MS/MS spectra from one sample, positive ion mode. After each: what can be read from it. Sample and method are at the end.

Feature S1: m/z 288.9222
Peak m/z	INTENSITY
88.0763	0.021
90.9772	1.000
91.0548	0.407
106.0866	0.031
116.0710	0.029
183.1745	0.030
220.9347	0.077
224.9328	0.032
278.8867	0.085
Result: Reads as inorganic or metal-containing ion. Confidence 0.80. Retention time: 3.2 min.

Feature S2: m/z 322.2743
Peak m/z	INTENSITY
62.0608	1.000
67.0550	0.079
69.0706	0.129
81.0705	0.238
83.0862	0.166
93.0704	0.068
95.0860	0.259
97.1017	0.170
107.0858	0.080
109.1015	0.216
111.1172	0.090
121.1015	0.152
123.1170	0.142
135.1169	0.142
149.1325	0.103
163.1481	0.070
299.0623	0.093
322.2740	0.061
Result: A weak lead: NAE 18:3, C20H35NO2, [M+H]+. Confidence 0.95. Retention time: 2.8 min.
Peak assignments: 322.2740 = C20H36NO2+ precursor; 163.1481 = C12H19+ loss of C8H17NO2; 149.1325 = C11H17+ loss of C9H19NO2; 135.1169 = C10H15+ loss of C10H21NO2; 121.1015 = C9H13+; 111.1172 = C8H15+; 109.1015 = C8H13+; 107.0858 = C8H11+; 97.1017 = C7H13+; 95.0860 = C7H11+; 93.0704 = C7H9+; 83.0862 = C6H11+; 81.0705 = C6H9+; 69.0706 = C5H9+; 67.0550 = C5H7+; 62.0608 = C2H8NO+

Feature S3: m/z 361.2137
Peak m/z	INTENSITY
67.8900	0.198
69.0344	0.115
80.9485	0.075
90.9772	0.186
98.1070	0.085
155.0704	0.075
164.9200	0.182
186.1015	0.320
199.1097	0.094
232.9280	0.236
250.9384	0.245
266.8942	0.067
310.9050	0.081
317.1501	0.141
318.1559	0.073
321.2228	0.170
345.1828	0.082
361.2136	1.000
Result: Fragments with one fitting formula: 69.0344 C4H5O+. Formula: undetermined. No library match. Retention time: 4.1 min.

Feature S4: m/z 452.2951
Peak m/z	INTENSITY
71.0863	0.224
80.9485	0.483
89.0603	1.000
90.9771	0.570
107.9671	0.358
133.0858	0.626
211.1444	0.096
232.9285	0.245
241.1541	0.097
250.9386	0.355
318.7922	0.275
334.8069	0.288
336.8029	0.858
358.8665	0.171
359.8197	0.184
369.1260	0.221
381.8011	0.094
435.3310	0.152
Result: Fragments with one fitting formula: 89.0603 C4H9O2+, 71.0863 C5H11+. Commonly read as 89.0603 (polyethylene glycol unit), though other structures fit. Formula: undetermined. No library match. Retention time: 3.5 min.

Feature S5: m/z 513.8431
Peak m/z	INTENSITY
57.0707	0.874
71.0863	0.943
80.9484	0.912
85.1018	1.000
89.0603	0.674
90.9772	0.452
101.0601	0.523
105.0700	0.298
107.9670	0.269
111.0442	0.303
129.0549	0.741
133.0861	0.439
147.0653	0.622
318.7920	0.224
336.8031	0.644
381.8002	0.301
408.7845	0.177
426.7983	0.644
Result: Fragments with one fitting formula: 129.0549 C6H9O3+, 111.0442 C6H7O2+, 105.0700 C8H9+, 101.0601 C5H9O2+, 89.0603 C4H9O2+, 85.1018 C6H13+, 71.0863 C5H11+, 57.0707 C4H9+. Commonly read as 89.0603 (polyethylene glycol unit), though other structures fit. Formula: undetermined. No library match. Retention time: 4.1 min.

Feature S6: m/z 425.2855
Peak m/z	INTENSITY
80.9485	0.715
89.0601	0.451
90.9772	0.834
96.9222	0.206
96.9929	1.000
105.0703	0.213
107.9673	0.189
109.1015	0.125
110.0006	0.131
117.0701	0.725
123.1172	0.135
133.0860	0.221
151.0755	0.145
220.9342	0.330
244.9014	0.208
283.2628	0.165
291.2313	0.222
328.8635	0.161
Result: Fragments with one fitting formula: 117.0701 C9H9+, 109.1015 C8H13+, 105.0703 C8H9+, 89.0601 C4H9O2+. Commonly read as 89.0601 (polyethylene glycol unit), though other structures fit. Formula: undetermined. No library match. Retention time: 5.2 min.

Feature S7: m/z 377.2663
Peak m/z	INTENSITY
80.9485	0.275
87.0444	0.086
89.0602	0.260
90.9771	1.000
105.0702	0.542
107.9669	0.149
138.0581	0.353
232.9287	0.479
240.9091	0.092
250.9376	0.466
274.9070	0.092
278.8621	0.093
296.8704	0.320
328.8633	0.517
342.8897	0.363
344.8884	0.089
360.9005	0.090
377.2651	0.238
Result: Fragments with one fitting formula: 105.0702 C8H9+, 89.0602 C4H9O2+, 87.0444 C4H7O2+. Commonly read as 89.0602 (polyethylene glycol unit), though other structures fit. Formula: undetermined. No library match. Retention time: 4.3 min.

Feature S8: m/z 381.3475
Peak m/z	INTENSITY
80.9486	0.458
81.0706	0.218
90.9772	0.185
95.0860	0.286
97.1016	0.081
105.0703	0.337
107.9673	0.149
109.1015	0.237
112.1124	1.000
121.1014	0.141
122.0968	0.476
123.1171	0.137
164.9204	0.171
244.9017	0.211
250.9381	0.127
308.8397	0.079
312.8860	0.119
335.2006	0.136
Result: Fragments with one fitting formula: 122.0968 C8H12N+, 121.1014 C9H13+, 112.1124 C7H14N+, 109.1015 C8H13+, 105.0703 C8H9+, 97.1016 C7H13+, 95.0860 C7H11+, 81.0706 C6H9+. Formula: undetermined. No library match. Retention time: 4.6 min.

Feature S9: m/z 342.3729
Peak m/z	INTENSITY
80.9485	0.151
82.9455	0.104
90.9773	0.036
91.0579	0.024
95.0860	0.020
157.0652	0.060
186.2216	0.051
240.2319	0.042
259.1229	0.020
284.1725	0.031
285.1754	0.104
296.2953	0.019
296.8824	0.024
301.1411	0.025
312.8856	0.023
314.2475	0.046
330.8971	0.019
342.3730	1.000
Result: Fragments with one fitting formula: 95.0860 C7H11+. Formula: undetermined. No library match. Retention time: 2.8 min.

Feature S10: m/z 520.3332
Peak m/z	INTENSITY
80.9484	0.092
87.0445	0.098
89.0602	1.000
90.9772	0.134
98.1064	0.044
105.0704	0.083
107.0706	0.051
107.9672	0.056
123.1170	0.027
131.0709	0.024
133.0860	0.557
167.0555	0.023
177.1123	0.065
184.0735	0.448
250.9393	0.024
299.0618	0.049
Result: Fragments with one fitting formula: 107.0706 C4H11O3+, 105.0704 C8H9+, 89.0602 C4H9O2+, 87.0445 C4H7O2+. Commonly read as 89.0602 (polyethylene glycol unit), though other structures fit. Formula: undetermined. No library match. Retention time: 2.6 min.

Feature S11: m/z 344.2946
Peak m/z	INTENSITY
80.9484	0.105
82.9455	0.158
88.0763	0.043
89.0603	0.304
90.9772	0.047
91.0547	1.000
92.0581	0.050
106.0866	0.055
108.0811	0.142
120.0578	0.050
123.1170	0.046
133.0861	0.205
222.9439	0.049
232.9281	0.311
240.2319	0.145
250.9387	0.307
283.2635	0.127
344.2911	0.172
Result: A weak lead: FA 16:1 amide of benzylamine, C23H37NO, [M+H]+. Much of the strong signal is not assigned to this ion. Retention time: 5.0 min.

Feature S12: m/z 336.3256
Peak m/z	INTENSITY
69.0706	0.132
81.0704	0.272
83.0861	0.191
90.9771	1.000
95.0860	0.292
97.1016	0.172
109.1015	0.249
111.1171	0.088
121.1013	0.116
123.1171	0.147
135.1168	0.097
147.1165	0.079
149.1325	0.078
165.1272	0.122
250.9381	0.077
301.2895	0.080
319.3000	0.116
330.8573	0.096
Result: Tentative composition C22H42NO+. Confidence 0.72. Retention time: 3.0 min.
Peak assignments: 319.3000 = C22H39O+ loss of NH3; 301.2895 = C22H37+ loss of H2O + NH3; 165.1272 = C11H17O+ loss of C11H25N; 149.1325 = C11H17+ loss of C11H25NO; 147.1165 = C11H15+ loss of C11H27NO; 135.1168 = C10H15+; 121.1013 = C9H13+; 111.1171 = C8H15+; 109.1015 = C8H13+; 97.1016 = C7H13+; 95.0860 = C7H11+; 83.0861 = C6H11+; 81.0704 = C6H9+; 69.0706 = C5H9+

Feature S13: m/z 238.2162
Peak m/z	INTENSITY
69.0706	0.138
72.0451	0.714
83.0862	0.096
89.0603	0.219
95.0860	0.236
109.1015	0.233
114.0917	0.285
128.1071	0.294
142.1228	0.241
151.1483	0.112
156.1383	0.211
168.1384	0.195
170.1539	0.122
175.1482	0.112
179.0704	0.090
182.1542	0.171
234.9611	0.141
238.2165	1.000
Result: Tentative composition C15H28NO+. Confidence 0.88. Retention time: 4.5 min.
Peak assignments: 238.2165 = C15H28NO+ precursor; 182.1542 = C11H20NO+ loss of C4H8; 175.1482 = C13H19+ loss of C2H9NO; 170.1539 = C10H20NO+ loss of C5H8; 168.1384 = C10H18NO+ loss of C5H10; 156.1383 = C9H18NO+ loss of C6H10; 151.1483 = C11H19+ loss of C4H9NO; 142.1228 = C8H16NO+ loss of C7H12; 128.1071 = C7H14NO+ loss of C8H14; 114.0917 = C6H12NO+ loss of C9H16; 109.1015 = C8H13+ loss of C7H15NO; 95.0860 = C7H11+ loss of C8H17NO; 83.0862 = C6H11+ loss of C9H17NO; 72.0451 = C3H6NO+ loss of C12H22; 69.0706 = C5H9+ loss of C10H19NO

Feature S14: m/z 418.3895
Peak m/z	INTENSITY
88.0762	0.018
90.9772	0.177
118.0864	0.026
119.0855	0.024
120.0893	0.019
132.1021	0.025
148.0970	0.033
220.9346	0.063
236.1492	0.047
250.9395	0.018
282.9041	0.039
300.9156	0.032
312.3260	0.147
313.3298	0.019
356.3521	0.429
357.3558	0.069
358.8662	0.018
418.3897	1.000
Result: Fragments with one fitting formula: 148.0970 C6H14NO3+, 119.0855 C9H11+, 118.0864 C5H12NO2+. Formula: undetermined. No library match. Retention time: 2.7 min.

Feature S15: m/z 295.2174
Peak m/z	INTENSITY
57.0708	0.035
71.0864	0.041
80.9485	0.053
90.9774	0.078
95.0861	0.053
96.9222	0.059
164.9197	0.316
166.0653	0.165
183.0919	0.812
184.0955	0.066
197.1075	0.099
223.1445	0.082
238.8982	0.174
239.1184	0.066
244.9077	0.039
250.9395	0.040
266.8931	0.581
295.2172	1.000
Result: Fragments with one fitting formula: 95.0861 C7H11+, 71.0864 C5H11+. Formula: undetermined. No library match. Retention time: 2.7 min.

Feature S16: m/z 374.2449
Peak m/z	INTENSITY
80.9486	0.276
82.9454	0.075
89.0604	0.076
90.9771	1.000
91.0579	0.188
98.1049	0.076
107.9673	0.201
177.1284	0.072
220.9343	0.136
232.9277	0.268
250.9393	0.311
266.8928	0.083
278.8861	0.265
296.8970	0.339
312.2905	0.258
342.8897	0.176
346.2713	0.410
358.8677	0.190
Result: Tentative composition C21H37KNO2+. This ion alone may not settle the call. Much of the strong signal is not assigned to this ion. Retention time: 4.5 min.

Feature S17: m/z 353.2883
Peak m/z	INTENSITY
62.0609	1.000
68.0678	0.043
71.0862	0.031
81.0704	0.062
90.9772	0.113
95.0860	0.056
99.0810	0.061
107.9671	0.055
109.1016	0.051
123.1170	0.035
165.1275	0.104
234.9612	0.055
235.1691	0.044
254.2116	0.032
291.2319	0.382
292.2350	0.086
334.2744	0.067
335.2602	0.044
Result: C21H38NO3+; most likely C21H37NO3 as [M+H]+. No structure assigned. The selected precursor is its M+1 isotope peak. Confidence 0.79. Retention time: 3.2 min.

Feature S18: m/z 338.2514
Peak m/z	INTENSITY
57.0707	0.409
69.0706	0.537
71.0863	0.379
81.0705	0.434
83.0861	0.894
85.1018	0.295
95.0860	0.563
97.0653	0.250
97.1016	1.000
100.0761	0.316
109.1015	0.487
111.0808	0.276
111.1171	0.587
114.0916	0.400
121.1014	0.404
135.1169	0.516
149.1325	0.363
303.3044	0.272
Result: Tentative composition C16H36NO6+. Confidence 0.67. Retention time: 4.9 min.
Peak assignments: 149.1325 = C11H17+ loss of C5H19NO6; 135.1169 = C10H15+; 121.1014 = C9H13+; 111.1171 = C8H15+; 111.0808 = C7H11O+; 109.1015 = C8H13+; 97.1016 = C7H13+; 97.0653 = C6H9O+; 95.0860 = C7H11+; 85.1018 = C6H13+; 83.0861 = C6H11+; 81.0705 = C6H9+; 71.0863 = C5H11+; 69.0706 = C5H9+; 57.0707 = C4H9+

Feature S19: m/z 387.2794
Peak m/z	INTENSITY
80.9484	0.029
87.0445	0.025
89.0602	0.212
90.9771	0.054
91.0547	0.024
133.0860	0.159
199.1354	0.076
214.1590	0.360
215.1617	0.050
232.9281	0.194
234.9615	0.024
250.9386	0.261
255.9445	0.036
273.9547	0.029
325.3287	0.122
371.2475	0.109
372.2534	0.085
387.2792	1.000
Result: C27H35N2+; most likely C27H34N2 as [M+H]+. No structure assigned. Retention time: 3.4 min.

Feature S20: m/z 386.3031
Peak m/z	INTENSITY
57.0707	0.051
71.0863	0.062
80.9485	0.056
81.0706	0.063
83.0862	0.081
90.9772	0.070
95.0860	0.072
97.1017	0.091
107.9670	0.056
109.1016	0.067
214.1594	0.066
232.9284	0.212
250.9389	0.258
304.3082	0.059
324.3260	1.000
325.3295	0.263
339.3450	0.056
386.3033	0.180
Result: The ion is C23H41NNaO2+. This ion alone may not settle the call. Much of the strong signal is not assigned to this ion. Retention time: 5.0 min.

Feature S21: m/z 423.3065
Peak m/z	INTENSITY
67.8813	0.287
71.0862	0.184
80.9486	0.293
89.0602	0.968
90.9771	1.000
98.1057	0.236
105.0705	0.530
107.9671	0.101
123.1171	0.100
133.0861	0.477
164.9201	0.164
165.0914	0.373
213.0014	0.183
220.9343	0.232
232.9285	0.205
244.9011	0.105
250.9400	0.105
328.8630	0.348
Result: Fragments with one fitting formula: 105.0705 C8H9+, 89.0602 C4H9O2+, 71.0862 C5H11+. Commonly read as 89.0602 (polyethylene glycol unit), though other structures fit. Formula: undetermined. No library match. Retention time: 3.7 min.

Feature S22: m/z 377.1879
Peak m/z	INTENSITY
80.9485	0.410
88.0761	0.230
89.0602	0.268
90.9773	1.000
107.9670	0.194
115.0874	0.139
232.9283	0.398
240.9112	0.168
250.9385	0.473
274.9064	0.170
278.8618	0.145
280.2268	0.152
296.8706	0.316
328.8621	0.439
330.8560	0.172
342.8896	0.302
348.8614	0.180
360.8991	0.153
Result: Fragments with one fitting formula: 115.0874 C5H11N2O+, 89.0602 C4H9O2+, 88.0761 C4H10NO+. Commonly read as 89.0602 (polyethylene glycol unit), though other structures fit. Formula: undetermined. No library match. Retention time: 4.1 min.

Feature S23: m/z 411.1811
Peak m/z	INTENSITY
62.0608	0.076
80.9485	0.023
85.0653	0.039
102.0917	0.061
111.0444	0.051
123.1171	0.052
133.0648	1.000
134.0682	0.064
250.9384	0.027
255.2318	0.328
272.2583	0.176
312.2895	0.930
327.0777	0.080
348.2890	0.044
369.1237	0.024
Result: Fragments with one fitting formula: 111.0444 C6H7O2+, 102.0917 C5H12NO+, 62.0608 C2H8NO+. Formula: undetermined. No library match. Retention time: 3.0 min.

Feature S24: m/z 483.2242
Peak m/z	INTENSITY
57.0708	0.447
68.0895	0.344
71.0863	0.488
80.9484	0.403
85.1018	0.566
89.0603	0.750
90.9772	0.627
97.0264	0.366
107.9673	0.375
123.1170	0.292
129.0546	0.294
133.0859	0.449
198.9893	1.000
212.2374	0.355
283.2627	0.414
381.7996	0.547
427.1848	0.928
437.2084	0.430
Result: Fragments with one fitting formula: 89.0603 C4H9O2+, 85.1018 C6H13+, 71.0863 C5H11+, 57.0708 C4H9+. Commonly read as 89.0603 (polyethylene glycol unit), though other structures fit. Formula: undetermined. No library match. Retention time: 5.2 min.

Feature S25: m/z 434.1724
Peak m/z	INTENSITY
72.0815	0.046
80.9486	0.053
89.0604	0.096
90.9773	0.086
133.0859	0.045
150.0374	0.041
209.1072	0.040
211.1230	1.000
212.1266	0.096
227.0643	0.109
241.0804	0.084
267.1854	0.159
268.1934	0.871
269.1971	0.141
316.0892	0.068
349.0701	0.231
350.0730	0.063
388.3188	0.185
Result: Tentative composition C25H28N3S2+. Confidence 0.57. Retention time: 3.9 min.
Peak assignments: 349.0701 = C19H15N3S2+•; 268.1934 = C18H24N2+•; 267.1854 = C18H23N2+ loss of C7H5NS2; 241.0804 = C14H13N2S+ loss of C11H15NS; 227.0643 = C13H11N2S+; 211.1230 = C14H15N2+; 209.1072 = C14H13N2+; 150.0374 = C8H8NS+; 72.0815 = C4H10N+

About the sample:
Sample origin: Mus musculus
Mass spectrometer: Q Exactive Plus
Dose: 0
Strain: Neuro-2a
Material: cells
Treatment: untreated control
Study: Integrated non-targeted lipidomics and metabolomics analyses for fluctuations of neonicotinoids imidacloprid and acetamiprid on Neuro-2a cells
Keywords: imidacloprid, acetamiprid, Neuro-2a cells, lipidomics, metabolomics
